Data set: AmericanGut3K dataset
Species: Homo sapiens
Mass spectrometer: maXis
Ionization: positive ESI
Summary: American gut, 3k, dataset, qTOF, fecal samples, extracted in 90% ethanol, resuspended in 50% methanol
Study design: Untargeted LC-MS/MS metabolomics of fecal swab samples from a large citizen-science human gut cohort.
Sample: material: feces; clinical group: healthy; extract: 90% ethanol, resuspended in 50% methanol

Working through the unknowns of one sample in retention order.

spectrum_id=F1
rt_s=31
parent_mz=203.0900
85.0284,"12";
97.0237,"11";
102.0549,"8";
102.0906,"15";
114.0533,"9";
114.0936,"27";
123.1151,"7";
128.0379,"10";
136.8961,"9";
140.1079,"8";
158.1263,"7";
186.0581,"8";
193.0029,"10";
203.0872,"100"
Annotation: By mass alone: 85.0284 C4H5O2+.

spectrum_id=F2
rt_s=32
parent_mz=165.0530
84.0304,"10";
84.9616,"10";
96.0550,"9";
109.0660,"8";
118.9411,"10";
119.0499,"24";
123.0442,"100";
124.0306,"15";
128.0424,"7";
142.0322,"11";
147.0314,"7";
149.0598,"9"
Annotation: By mass alone: 123.0442 C7H7O2+, 96.0550 C4H6N3+.

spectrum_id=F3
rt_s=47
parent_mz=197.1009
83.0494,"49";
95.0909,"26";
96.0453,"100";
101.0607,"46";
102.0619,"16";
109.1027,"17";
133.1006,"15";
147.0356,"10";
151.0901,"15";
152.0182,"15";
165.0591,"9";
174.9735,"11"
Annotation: By mass alone: 83.0494 C5H7O+.
